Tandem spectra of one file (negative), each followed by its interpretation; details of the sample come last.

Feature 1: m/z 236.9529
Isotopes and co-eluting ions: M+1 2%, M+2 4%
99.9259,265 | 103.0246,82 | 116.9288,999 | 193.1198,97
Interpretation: Likely inorganic or metal-containing ion. This scan alone may not settle the call. Confidence 0.78. Observed at 0.6 min. Energy setting: 77.

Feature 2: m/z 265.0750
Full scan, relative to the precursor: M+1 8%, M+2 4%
59.0139,999 C2H3O2- | 73.0090,45 | 76.9197,46 | 79.9574,70 | 85.0300,51 C4H5O2- | 96.9604,179 HO4S-
Interpretation: Best ion formula, uncertain: C10H17O6S-. This scan alone may not settle the call. Confidence 0.83. Observed at 0.7 min. Energy setting: 77.

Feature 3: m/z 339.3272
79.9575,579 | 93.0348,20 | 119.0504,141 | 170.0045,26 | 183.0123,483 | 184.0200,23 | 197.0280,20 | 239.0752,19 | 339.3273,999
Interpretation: Best ion formula, uncertain: C22H43O2-. Possibly formed in the source. The spectrum may be mixed. Observed at 0.7 min. Energy setting: 77.

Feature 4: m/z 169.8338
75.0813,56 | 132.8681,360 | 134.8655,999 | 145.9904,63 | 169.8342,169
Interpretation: Likely inorganic or metal-containing ion. This scan alone may not settle the call. Confidence 0.78. Observed at 0.6 min. Energy setting: 77.

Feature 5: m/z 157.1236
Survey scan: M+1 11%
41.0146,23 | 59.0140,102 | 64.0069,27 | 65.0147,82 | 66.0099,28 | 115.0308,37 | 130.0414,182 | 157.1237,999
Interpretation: C9H17O2-; most likely C9H18O2 as [M-H]-. No structure assigned. Observed at 0.7 min. Energy setting: 77.

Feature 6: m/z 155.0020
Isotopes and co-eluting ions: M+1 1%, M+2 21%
59.0140,649 C2H3O2- loss of CH4O3S | 66.0098,967 | 76.9701,999 CHO2S- loss of C2H6O3 | 93.9698,530
Interpretation: Best ion formula, uncertain: C3H7O5S-. This scan alone may not settle the call. Confidence 0.87. Observed at 0.6 min. Energy setting: 77.
Candidates for C3H8O5S [M-H]-, with the chance of each: methyl 2,2-dihydroxyethanesulfonate, COS(=O)(=O)CC(O)O: 0.08 | 2-hydroxypropan-2-yl hydrogen sulfate, CC(C)(O)OS(=O)(=O)O: 0.04 | 2,3-dihydroxypropyl hydrogen sulfite, O=S(O)OCC(O)CO: 0.03 | none of these: 0.85

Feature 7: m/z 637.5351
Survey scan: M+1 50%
93.0347,5 | 106.0425,169 C7H6O-• | 107.0503,80 C7H7O- | 119.0504,29 C8H7O- | 143.0504,13 C10H7O- | 147.0822,9 C10H11O- | 159.0817,48 C11H11O- | 637.5352,999 precursor
Interpretation: Likely 2-octaprenylphenol, CC(C)=CCCC(C)=CCCC(C)=CCCC(C)=CCCC(C)=CCCC(C)=CCCC(C)=CCCC(C)=CCc1ccccc1O (C46H70O, [M-H]-). Likely class: Prenol lipids. Confidence 0.72. Observed at 0.7 min. Energy setting: 77.
Candidates for C46H70O [M-H]-, with the chance of each: 2-octaprenylphenol, CC(C)=CCCC(C)=CCCC(C)=CCCC(C)=CCCC(C)=CCCC(C)=CCCC(C)=CCCC(C)=CCc1ccccc1O: 0.72 | none of these: 0.28

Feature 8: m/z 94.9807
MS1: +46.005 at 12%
41.9987,50 | 68.0143,62 | 76.9701,999 CHO2S- loss of H2O | 94.9808,374 precursor
Interpretation: CH3O3S-; most likely CH4O3S as [M-H]-. No structure assigned. This scan alone may not settle the call. Confidence 0.71. Observed at 0.6 min. Energy setting: 77.
Candidates for CH4O3S [M-H]-, with the chance of each: Methanesulfonic acid, CS(=O)(=O)O: 0.29 | C=S(=O)(O)O: 0.05 | hydroxymethanesulfinic acid, O=S(O)CO: 0.03 | none of these: 0.63

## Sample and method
Source: Escherichia coli
MS platform: Thermo Orbitrap Exploris 240
Preparation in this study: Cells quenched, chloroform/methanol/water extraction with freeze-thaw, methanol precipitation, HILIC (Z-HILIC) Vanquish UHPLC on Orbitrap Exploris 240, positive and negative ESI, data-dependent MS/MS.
Time: 0 h
Material: bacterial cell pellet
Strain: clinical isolate
Dose: 4x MIC
Project: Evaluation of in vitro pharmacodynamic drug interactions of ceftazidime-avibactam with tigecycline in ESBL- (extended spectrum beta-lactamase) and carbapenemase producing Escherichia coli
